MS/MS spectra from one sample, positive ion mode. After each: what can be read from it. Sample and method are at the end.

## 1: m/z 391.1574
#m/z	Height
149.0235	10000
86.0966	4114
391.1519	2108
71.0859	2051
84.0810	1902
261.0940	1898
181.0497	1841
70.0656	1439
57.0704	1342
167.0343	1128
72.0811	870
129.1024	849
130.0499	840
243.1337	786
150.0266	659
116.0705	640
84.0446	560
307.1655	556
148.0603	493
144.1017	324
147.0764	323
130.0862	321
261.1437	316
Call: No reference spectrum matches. Formula: undetermined. Fragments with one fitting formula: 130.0499 C5H8NO3+, 116.0705 C5H10NO2+, 86.0966 C5H12N+, 84.0810 C5H10N+, 84.0446 C4H6NO+, 72.0811 C4H10N+, 71.0859 C5H11+, 70.0656 C4H8N+, 57.0704 C4H9+. Retention 0.9 min.

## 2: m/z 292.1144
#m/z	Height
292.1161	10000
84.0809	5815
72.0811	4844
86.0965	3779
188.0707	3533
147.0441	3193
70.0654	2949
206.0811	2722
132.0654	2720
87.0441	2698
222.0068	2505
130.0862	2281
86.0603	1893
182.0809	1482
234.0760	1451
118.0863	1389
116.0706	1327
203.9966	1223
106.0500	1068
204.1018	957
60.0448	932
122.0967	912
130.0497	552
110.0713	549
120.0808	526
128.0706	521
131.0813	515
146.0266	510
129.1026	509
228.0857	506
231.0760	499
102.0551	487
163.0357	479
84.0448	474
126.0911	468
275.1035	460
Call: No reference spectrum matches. Formula: undetermined. Fragments with one fitting formula: 132.0654 C5H10NO3+, 131.0813 C5H11N2O2+, 130.0497 C5H8NO3+, 129.1026 C6H13N2O+, 122.0967 C8H12N+, 120.0808 C8H10N+, 118.0863 C5H12NO2+, 116.0706 C5H10NO2+, 106.0500 C3H8NO3+, 102.0551 C4H8NO2+, 87.0441 C4H7O2+, 86.0965 C5H12N+, 86.0603 C4H8NO+, 84.0809 C5H10N+, 84.0448 C4H6NO+, 72.0811 C4H10N+, 70.0654 C4H8N+, 60.0448 C2H6NO+. Retention 0.8 min.

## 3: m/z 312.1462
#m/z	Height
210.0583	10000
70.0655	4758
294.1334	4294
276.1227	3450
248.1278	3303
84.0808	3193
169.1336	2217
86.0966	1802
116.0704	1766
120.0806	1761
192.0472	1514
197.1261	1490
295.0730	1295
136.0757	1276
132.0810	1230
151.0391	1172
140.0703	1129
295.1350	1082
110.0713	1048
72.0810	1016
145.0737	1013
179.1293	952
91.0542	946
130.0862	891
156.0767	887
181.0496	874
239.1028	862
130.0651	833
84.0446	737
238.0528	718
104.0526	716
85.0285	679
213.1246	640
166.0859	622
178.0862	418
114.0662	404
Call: Likely formula C15H21NO6 ([M+H]+, ion C15H22NO6+). Confidence 0.92. Retention 0.8 min.
Peaks:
- m/z 70.0655 C4H8N+
- m/z 72.0810 C4H10N+
- m/z 84.0446 C4H6NO+
- m/z 84.0808 C5H10N+
- m/z 85.0285 C4H5O2+
- m/z 86.0966 C5H12N+
- m/z 91.0542 C7H7+
- m/z 116.0704 C5H10NO2+
- m/z 120.0806 C8H10N+
- m/z 130.0651 C9H8N+
- m/z 130.0862 C6H12NO2+
- m/z 132.0810 C9H10N+
- m/z 136.0757 C8H10NO+
- m/z 140.0703 C7H10NO2+
- m/z 151.0391 C8H7O3+
- m/z 166.0859 C9H12NO2+
- m/z 178.0862 C10H12NO2+
- m/z 181.0496 C9H9O4+
- m/z 248.1278 C14H18NO3+
- m/z 276.1227 C15H18NO4+
- m/z 294.1334 C15H20NO5+

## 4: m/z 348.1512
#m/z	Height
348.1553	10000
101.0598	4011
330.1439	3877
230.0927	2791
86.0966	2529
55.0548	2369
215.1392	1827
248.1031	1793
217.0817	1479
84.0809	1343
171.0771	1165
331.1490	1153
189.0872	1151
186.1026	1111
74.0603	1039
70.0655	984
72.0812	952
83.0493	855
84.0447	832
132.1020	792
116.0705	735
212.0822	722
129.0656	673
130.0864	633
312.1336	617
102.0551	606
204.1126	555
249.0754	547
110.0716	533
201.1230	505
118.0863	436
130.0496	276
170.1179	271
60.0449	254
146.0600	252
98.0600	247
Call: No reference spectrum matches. Formula: undetermined. Fragments with one fitting formula: 130.0496 C5H8NO3+, 129.0656 C5H9N2O2+, 118.0863 C5H12NO2+, 116.0705 C5H10NO2+, 102.0551 C4H8NO2+, 86.0966 C5H12N+, 84.0809 C5H10N+, 84.0447 C4H6NO+, 74.0603 C3H8NO+, 72.0812 C4H10N+, 70.0655 C4H8N+, 60.0449 C2H6NO+, 55.0548 C4H7+. Retention 1.0 min.

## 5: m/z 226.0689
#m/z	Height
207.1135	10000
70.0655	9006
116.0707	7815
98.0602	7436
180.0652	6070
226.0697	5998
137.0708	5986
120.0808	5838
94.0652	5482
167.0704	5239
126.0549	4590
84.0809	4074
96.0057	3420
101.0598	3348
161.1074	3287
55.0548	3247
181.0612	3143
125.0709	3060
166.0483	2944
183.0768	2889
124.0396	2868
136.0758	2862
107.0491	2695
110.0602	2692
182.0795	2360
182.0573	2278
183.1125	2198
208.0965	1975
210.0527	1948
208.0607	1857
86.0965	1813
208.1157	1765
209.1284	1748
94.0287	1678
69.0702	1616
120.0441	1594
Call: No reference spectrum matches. Formula: undetermined. Mass differences fit CO2 to 182.0795, C2H4O2 to 166.0483. Fragments with one fitting formula: 116.0707 C5H10NO2+, 94.0652 C6H8N+, 86.0965 C5H12N+, 84.0809 C5H10N+, 70.0655 C4H8N+, 69.0702 C5H9+, 55.0548 C4H7+. Retention 0.9 min.

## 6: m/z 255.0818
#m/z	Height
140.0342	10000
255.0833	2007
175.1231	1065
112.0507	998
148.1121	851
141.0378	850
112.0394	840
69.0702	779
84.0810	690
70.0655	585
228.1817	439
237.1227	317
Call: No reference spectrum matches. Formula: undetermined. Fragments with one fitting formula: 148.1121 C10H14N+, 140.0342 C6H6NO3+, 112.0394 C5H6NO2+, 84.0810 C5H10N+, 70.0655 C4H8N+, 69.0702 C5H9+. Retention 0.8 min.

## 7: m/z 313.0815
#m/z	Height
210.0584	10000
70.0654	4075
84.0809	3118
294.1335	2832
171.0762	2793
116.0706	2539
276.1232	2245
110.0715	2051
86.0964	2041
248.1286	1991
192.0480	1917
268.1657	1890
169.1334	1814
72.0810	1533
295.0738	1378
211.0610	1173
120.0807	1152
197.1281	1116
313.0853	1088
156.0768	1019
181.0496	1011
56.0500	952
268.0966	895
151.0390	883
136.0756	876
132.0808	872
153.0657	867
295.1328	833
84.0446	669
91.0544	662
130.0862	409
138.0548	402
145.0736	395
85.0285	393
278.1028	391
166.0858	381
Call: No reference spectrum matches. Formula: undetermined. Fragments with one fitting formula: 171.0762 C7H11N2O3+, 132.0808 C9H10N+, 120.0807 C8H10N+, 116.0706 C5H10NO2+, 91.0544 C7H7+, 86.0964 C5H12N+, 84.0809 C5H10N+, 84.0446 C4H6NO+, 72.0810 C4H10N+, 70.0654 C4H8N+, 56.0500 C3H6N+. Retention 0.8 min.

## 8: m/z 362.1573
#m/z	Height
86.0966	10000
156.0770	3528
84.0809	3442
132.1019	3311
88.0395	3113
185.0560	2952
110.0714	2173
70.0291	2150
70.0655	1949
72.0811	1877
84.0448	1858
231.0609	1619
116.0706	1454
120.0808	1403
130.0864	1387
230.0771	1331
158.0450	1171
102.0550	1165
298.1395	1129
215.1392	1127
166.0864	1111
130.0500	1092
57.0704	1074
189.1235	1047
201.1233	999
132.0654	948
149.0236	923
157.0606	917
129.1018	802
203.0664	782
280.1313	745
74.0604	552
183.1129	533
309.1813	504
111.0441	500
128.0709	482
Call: Ion formula probably C14H24N3O8+. This ion alone may not settle the call. Confidence 0.72. Retention 0.9 min.
Peaks:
- m/z 57.0704 C4H9+
- m/z 70.0291 C3H4NO+
- m/z 70.0655 C4H8N+
- m/z 72.0811 C4H10N+
- m/z 74.0604 C3H8NO+
- m/z 84.0448 C4H6NO+
- m/z 84.0809 C5H10N+
- m/z 86.0966 C5H12N+
- m/z 88.0395 C3H6NO2+
- m/z 102.0550 C4H8NO2+
- m/z 110.0714 C5H8N3+
- m/z 111.0441 C6H7O2+
- m/z 116.0706 C5H10NO2+
- m/z 120.0808 C8H10N+
- m/z 128.0709 C6H10NO2+
- m/z 129.1018 C6H13N2O+
- m/z 130.0500 C5H8NO3+
- m/z 130.0864 C6H12NO2+
- m/z 132.0654 C5H10NO3+
- m/z 132.1019 C6H14NO2+
- m/z 149.0236 C8H5O3+
- m/z 156.0770 C6H10N3O2+
- m/z 157.0606 C6H9N2O3+
- m/z 158.0450 C6H8NO4+
- m/z 166.0864 C9H12NO2+
- m/z 183.1129 C9H15N2O2+
- m/z 185.0560 C7H9N2O4+
- m/z 189.1235 C8H17N2O3+
- m/z 201.1233 C9H17N2O3+
- m/z 203.0664 C7H11N2O5+
- m/z 215.1392 C10H19N2O3+
- m/z 230.0771 C8H12N3O5+
- m/z 231.0609 C8H11N2O6+
- m/z 298.1395 C13H20N3O5+

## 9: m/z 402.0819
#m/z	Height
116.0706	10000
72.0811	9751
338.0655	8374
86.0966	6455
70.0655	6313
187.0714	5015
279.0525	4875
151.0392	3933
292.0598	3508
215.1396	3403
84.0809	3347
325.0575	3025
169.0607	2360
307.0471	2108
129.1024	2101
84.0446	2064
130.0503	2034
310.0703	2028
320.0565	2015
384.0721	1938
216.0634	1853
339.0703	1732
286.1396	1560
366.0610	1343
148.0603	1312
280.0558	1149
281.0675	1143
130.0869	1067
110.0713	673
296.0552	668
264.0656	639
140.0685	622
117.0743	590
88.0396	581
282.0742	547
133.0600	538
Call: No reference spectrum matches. Ranked ion formulas (unconfirmed): C11H22N3O9P2+ 0.09. Mass differences fit H2O to 384.0721, 2 H2O to 366.0610, CH2O2 + H2O to 338.0655. Fragments with one fitting formula: 169.0607 C7H9N2O3+, 130.0869 C6H12NO2+, 130.0503 C5H8NO3+, 116.0706 C5H10NO2+, 88.0396 C3H6NO2+, 86.0966 C5H12N+, 84.0809 C5H10N+, 84.0446 C4H6NO+, 72.0811 C4H10N+, 70.0655 C4H8N+. Retention 1.0 min.

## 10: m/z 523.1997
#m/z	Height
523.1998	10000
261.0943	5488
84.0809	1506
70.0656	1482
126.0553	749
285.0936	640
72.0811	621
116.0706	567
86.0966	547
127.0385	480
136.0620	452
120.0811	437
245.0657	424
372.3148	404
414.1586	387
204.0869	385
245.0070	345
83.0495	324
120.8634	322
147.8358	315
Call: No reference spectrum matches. Formula: undetermined. Fragments with one fitting formula: 126.0553 C6H8NO2+, 120.0811 C8H10N+, 116.0706 C5H10NO2+, 86.0966 C5H12N+, 84.0809 C5H10N+, 83.0495 C5H7O+, 72.0811 C4H10N+, 70.0656 C4H8N+. Retention 0.8 min.

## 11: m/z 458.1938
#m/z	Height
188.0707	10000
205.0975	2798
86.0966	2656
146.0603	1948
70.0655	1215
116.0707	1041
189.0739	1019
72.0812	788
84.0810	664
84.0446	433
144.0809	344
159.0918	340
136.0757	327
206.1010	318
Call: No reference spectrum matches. Formula: undetermined. Fragments with one fitting formula: 116.0707 C5H10NO2+, 86.0966 C5H12N+, 84.0810 C5H10N+, 72.0812 C4H10N+, 70.0655 C4H8N+. Retention 0.9 min.

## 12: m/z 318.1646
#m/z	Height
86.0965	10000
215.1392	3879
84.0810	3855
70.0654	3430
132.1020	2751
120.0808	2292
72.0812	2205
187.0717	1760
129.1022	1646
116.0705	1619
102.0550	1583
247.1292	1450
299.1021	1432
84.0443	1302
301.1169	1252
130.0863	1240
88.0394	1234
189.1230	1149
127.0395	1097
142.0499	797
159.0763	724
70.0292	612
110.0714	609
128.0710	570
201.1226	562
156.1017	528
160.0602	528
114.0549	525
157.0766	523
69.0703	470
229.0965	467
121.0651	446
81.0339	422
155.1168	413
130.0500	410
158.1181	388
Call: Likely formula C13H23N3O6 ([M+H]+, ion C13H24N3O6+). A better scan would help confirm this. Confidence 0.74. Retention 1.1 min.
Peaks:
- m/z 69.0703 C5H9+
- m/z 70.0292 C3H4NO+
- m/z 70.0654 C4H8N+
- m/z 72.0812 C4H10N+
- m/z 81.0339 C5H5O+
- m/z 84.0443 C4H6NO+
- m/z 84.0810 C5H10N+
- m/z 86.0965 C5H12N+
- m/z 88.0394 C3H6NO2+
- m/z 102.0550 C4H8NO2+
- m/z 110.0714 C5H8N3+
- m/z 114.0549 C5H8NO2+
- m/z 116.0705 C5H10NO2+
- m/z 120.0808 C8H10N+
- m/z 121.0651 C8H9O+
- m/z 127.0395 C6H7O3+
- m/z 128.0710 C6H10NO2+
- m/z 129.1022 C6H13N2O+
- m/z 130.0500 C5H8NO3+
- m/z 130.0863 C6H12NO2+
- m/z 132.1020 C6H14NO2+
- m/z 142.0499 C6H8NO3+
- m/z 156.1017 C8H14NO2+
- m/z 157.0766 C10H9N2+
- m/z 159.0763 C6H11N2O3+
- m/z 160.0602 C6H10NO4+
- m/z 187.0717 C7H11N2O4+
- m/z 189.1230 C8H17N2O3+
- m/z 201.1226 C9H17N2O3+
- m/z 215.1392 C10H19N2O3+
- m/z 229.0965 C13H13N2O2+
- m/z 247.1292 C10H19N2O5+
Candidates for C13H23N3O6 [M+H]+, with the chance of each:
- 4% Gly-Ile-Glu, CCC(C)C(NC(=O)CN)C(=O)NC(CCC(=O)O)C(=O)O
- 4% Gly-Glu-Leu, CC(C)CC(NC(=O)C(CCC(=O)O)NC(=O)CN)C(=O)O
- 3% Gly-Leu-Glu, CC(C)CC(NC(=O)CN)C(=O)NC(CCC(=O)O)C(=O)O
- 3% Leu-Gly-Glu, CC(C)CC(N)C(=O)NCC(=O)NC(CCC(=O)O)C(=O)O
- 86% none of these

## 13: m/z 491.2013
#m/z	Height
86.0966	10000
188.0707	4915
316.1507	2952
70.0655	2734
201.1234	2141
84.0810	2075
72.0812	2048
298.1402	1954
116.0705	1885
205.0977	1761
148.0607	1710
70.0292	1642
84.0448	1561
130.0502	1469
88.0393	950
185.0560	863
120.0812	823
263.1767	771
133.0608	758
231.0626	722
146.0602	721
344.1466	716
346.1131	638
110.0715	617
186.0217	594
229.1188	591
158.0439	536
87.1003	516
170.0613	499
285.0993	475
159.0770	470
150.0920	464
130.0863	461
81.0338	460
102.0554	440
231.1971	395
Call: Likely formula C19H30N4O11 ([M+H]+, ion C19H31N4O11+). Confidence 0.78. Retention 0.9 min.
Peaks:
- m/z 70.0292 C3H4NO+
- m/z 70.0655 C4H8N+
- m/z 72.0812 C4H10N+
- m/z 81.0338 C5H5O+
- m/z 84.0448 C4H6NO+
- m/z 84.0810 C5H10N+
- m/z 86.0966 C5H12N+
- m/z 88.0393 C3H6NO2+
- m/z 102.0554 C4H8NO2+
- m/z 110.0715 C5H8N3+
- m/z 116.0705 C5H10NO2+
- m/z 120.0812 C8H10N+
- m/z 130.0502 C5H8NO3+
- m/z 130.0863 C6H12NO2+
- m/z 133.0608 C4H9N2O3+
- m/z 146.0602 C9H8NO+
- m/z 148.0607 C5H10NO4+
- m/z 150.0920 C9H12NO+
- m/z 158.0439 C6H8NO4+
- m/z 159.0770 C6H11N2O3+
- m/z 185.0560 C7H9N2O4+
- m/z 188.0707 C11H10NO2+
- m/z 201.1234 C9H17N2O3+
- m/z 205.0977 C11H13N2O2+
- m/z 229.1188 C10H17N2O4+
- m/z 231.0626 C8H11N2O6+
- m/z 263.1767 C15H23N2O2+
- m/z 298.1402 C13H20N3O5+
- m/z 316.1507 C13H22N3O6+
- m/z 346.1131 C14H20NO9+
Candidates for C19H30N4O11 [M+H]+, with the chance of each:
- 7% CC(C)CC(NC(=O)C(CC(=O)O)NC(=O)C(N)CC(=O)O)C(=O)NC(CCC(=O)O)C(=O)O (in silico)
- 3% Asp-Leu-Glu-Asp, CC(C)CC(NC(=O)C(N)CC(=O)O)C(=O)NC(CCC(=O)O)C(=O)NC(CC(=O)O)C(=O)O
- 90% none of these

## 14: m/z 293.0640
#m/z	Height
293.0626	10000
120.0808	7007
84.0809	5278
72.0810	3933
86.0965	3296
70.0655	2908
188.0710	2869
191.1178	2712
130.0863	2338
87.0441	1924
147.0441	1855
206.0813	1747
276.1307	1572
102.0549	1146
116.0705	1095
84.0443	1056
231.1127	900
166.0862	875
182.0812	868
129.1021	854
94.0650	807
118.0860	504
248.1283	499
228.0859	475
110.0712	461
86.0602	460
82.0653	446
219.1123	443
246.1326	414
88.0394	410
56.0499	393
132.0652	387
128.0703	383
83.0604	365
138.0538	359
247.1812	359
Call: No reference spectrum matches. Formula: undetermined. Fragments with one fitting formula: 132.0652 C5H10NO3+, 118.0860 C5H12NO2+, 116.0705 C5H10NO2+, 102.0549 C4H8NO2+, 88.0394 C3H6NO2+, 87.0441 C4H7O2+, 86.0965 C5H12N+, 86.0602 C4H8NO+, 84.0809 C5H10N+, 84.0443 C4H6NO+, 83.0604 C4H7N2+, 82.0653 C5H8N+, 72.0810 C4H10N+, 70.0655 C4H8N+, 56.0499 C3H6N+. Retention 0.8 min.

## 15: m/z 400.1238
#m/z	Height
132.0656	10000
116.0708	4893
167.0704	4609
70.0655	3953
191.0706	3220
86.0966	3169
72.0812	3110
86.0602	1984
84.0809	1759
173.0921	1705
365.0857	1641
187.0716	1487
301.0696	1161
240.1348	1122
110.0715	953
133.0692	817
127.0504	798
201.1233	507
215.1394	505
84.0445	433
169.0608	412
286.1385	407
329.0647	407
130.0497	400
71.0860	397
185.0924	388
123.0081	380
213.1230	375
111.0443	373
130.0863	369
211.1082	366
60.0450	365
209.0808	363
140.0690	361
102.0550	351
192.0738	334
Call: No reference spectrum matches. Formula: undetermined. Mass differences fit H2O + NH3 to 365.0857. Fragments with one fitting formula: 132.0656 C5H10NO3+, 116.0708 C5H10NO2+, 86.0966 C5H12N+, 86.0602 C4H8NO+, 84.0809 C5H10N+, 72.0812 C4H10N+, 70.0655 C4H8N+. Retention 1.2 min.

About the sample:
Source: Mus musculus
Instrument: Q Exactive
Study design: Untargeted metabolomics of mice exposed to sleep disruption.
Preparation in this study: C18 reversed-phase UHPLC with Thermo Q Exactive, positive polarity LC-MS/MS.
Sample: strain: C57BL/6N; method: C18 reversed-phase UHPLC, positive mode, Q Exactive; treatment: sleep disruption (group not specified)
Study: ONR MouseStudy
